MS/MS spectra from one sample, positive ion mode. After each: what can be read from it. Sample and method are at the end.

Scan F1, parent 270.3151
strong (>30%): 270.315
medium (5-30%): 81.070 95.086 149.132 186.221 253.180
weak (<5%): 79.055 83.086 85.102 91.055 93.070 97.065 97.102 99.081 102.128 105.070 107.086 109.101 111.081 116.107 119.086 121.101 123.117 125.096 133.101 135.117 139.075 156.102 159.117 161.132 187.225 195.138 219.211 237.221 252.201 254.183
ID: Composition C18H40N+; not identified further. A better scan would help confirm this. RT = 4.0 min

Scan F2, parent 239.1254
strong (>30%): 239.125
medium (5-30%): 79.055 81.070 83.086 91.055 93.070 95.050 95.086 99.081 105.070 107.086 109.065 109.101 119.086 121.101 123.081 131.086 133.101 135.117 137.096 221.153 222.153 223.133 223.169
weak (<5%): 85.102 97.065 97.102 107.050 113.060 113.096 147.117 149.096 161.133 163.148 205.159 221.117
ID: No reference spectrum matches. No formula scored well. Small ions: 113.096 C7H13O+, 113.060 C6H9O2+, 109.101 C8H13+, 99.081 C6H11O+, 97.102 C7H13+, 97.065 C6H9O+, 95.086 C7H11+, 85.102 C6H13+, 83.086 C6H11+, 81.070 C6H9+. RT = 4.0 min

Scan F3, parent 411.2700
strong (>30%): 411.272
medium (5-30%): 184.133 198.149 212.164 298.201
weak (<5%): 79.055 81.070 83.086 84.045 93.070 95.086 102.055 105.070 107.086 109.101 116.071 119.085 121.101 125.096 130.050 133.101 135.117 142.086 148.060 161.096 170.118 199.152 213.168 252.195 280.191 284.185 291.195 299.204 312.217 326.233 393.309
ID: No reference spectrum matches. Ranked ion formulas (unconfirmed): C18H39N2O8+ (100% of fragment height). Small ions: 170.118 C9H16NO2+, 142.086 C7H12NO2+, 130.050 C5H8NO3+, 116.071 C5H10NO2+, 109.101 C8H13+, 107.086 C8H11+, 105.070 C8H9+, 102.055 C4H8NO2+, 95.086 C7H11+, 93.070 C7H9+, 84.045 C4H6NO+, 81.070 C6H9+, 79.055 C6H7+. RT = 4.0 min

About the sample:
Organism listed for the study: Homo sapiens
Acquired on: Q Exactive
Preparation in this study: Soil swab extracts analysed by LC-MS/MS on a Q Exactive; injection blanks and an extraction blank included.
Treatment: corpse decomposition
Health: post rupture
Setting: pine forest
Material: soil beneath corpse left hip
Time: 18 days since placement
Title: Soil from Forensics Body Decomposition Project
